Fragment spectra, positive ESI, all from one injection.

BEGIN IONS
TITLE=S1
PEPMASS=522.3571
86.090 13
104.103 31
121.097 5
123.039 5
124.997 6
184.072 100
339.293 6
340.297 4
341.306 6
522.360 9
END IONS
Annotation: Composition C26H53NO7P+; not identified further. Likely class: Glycerophospholipids. A better scan would help confirm this. Eluted at 8.0 min.
Peaks: 184.072: C5H15NO4P+; 341.306: C21H41O3+; 522.360: precursor

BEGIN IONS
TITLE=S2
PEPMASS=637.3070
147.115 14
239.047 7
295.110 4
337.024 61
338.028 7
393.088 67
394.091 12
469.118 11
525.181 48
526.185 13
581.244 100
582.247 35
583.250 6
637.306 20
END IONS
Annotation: Ion formula probably C33H51O8P2+. Eluted at 9.9 min.
Chance of each structure for C33H50O8P2 [M+H]+: CC(C)(C)c1ccc(OP2(=O)OCC3(CO2)COP(=O)(Oc2ccc(C(C)(C)C)cc2C(C)(C)C)OC3)c(C(C)(C)C)c1 (47%); none of these (53%)
Peaks: 393.088: C15H23O8P2+; 469.118: C21H27O8P2+; 525.181: C25H35O8P2+; 581.244: C29H43O8P2+ (C4H8 lost); 637.306: precursor

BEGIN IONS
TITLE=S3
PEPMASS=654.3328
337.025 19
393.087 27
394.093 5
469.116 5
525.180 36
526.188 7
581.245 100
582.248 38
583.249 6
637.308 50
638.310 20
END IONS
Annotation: Losses from the precursor: NH3 to 637.308. Candidate ion formulas, none certain: C42H44N3O4+ 0.11; C30H56NO10S2+ 0.09. Eluted at 9.9 min.

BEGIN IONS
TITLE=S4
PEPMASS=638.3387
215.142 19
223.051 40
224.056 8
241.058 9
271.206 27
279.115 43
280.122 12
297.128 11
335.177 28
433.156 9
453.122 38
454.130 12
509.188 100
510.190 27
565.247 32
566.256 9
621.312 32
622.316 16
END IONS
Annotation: [M+NH4]+ of C33H50O7P2; best candidate, uncertain: CC(C)(C)c1ccc(OP2OCC3(CO2)COP(=O)(Oc2ccc(C(C)(C)C)cc2C(C)(C)C)OC3)c(C(C)(C)C)c1. Eluted at 11.2 min.
Chance of each structure for C33H50O7P2 [M+NH4]+: CC(C)(C)c1ccc(OP2OCC3(CO2)COP(=O)(Oc2ccc(C(C)(C)C)cc2C(C)(C)C)OC3)c(C(C)(C)C)c1 (53%); none of these (47%)
Peaks: 215.142: C15H19O+; 223.051: C11H12O3P+; 271.206: C19H27O+; 297.128: C22H17O+; 453.122: C21H27O7P2+; 509.188: C25H35O7P2+; 565.247: C29H43O7P2+ (C4H11N lost); 621.312: C33H51O7P2+ (NH3 lost)

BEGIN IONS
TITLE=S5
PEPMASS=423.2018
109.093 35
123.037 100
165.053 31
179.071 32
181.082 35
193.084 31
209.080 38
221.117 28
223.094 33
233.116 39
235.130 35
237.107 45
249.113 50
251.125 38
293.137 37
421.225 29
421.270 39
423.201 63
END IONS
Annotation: Ion formula probably C22H31O8+. A better scan would help confirm this. Eluted at 11.3 min.

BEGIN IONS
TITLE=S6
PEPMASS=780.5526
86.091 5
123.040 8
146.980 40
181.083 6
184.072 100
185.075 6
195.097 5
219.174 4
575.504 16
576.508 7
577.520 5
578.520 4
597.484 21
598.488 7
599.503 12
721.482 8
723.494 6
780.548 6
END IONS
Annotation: Ion formula probably C42H80NNaO8P+. Likely class: Glycerophospholipids. Eluted at 11.5 min.
Peaks: 123.040: C5H8NaO2+; 181.083: C8H14NaO3+; 195.097: C9H16NaO3+; 219.174: C15H23O+; 721.482: C39H71NaO8P+ (C3H9N lost); 723.494: C39H73NaO8P+ (C3H7N lost); 780.548: precursor

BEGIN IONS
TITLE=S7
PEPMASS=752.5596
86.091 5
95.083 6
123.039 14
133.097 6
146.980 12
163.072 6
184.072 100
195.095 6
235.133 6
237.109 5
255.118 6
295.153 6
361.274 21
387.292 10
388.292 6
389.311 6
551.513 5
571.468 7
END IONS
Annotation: Ion formula probably C43H79NO7P+. Eluted at 11.9 min.
Peaks: 184.072: C5H15NO4P+; 235.133: C14H19O3+; 255.118: C20H15+; 361.274: C23H37O3+; 551.513: C39H67O+; 571.468: C37H63O4+

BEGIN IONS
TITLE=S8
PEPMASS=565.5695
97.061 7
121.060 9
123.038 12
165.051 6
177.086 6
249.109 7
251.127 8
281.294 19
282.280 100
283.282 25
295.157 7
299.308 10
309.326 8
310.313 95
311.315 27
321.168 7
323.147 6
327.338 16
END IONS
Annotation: Ion formula probably C36H73N2O2+. A better scan would help confirm this. Eluted at 12.0 min.

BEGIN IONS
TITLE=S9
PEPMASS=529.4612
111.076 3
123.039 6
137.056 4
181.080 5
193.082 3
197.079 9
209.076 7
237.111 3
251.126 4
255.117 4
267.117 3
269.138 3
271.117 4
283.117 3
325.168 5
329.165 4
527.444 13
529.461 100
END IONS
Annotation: Ion formula probably C33H62NaO3+. Another ion of the same compound would help confirm this. Eluted at 12.0 min.

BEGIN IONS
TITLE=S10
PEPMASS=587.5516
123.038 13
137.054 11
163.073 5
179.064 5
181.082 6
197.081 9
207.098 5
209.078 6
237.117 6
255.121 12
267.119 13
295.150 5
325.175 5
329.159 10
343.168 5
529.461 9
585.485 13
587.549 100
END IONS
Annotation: Ion formula probably C36H72N2NaO2+. Another ion of the same compound would help confirm this. Eluted at 12.0 min.

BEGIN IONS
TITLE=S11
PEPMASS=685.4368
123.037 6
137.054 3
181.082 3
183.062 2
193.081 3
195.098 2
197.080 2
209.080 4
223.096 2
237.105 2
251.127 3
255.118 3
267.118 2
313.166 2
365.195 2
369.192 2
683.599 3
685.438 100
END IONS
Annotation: Ion formula probably C42H63NaO4P+. Another ion of the same compound would help confirm this. Eluted at 13.7 min.

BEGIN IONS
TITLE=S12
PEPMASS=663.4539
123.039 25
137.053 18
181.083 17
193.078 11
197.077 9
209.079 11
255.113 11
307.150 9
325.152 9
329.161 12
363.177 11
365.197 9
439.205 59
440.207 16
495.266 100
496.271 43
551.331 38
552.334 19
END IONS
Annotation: Likely formula C42H63O4P ([M+H]+, ion C42H64O4P+). Likely class: Organic phosphoric acids and derivatives. Eluted at 13.8 min.
Chance of each structure for C42H63O4P [M+H]+: Tris(2,4-di-tert-butylphenyl)phosphate, CC(C)(C)c1ccc(OP(=O)(Oc2ccc(C(C)(C)C)cc2C(C)(C)C)Oc2ccc(C(C)(C)C)cc2C(C)(C)C)c(C(C)(C)C)c1 (37%); tris(2,6-ditert-butylphenyl) phosphate, CC(C)(C)c1cccc(C(C)(C)C)c1OP(=O)(Oc1c(C(C)(C)C)cccc1C(C)(C)C)Oc1c(C(C)(C)C)cccc1C(C)(C)C (9%); tris(2,5-ditert-butylphenyl) phosphate, CC(C)(C)c1ccc(C(C)(C)C)c(OP(=O)(Oc2cc(C(C)(C)C)ccc2C(C)(C)C)Oc2cc(C(C)(C)C)ccc2C(C)(C)C)c1 (6%); tris(2,3-ditert-butylphenyl) phosphate, CC(C)(C)c1cccc(OP(=O)(Oc2cccc(C(C)(C)C)c2C(C)(C)C)Oc2cccc(C(C)(C)C)c2C(C)(C)C)c1C(C)(C)C (4%); none of these (44%)
Peaks: 255.113: C13H20O3P+; 307.150: C24H19+; 439.205: C26H32O4P+; 495.266: C30H40O4P+; 551.331: C34H48O4P+

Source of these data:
Organism: Homo sapiens
Instrument: maXis
Preparation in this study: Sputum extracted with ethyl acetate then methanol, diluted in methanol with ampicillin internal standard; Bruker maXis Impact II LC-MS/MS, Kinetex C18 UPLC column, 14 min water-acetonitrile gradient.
Clinical group: cystic fibrosis
Extract: ethyl acetate and methanol
Material: sputum
Method: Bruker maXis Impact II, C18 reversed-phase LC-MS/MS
Project: Longitudinal CF Sputum Samples
Tags: Cystic Fibrosis
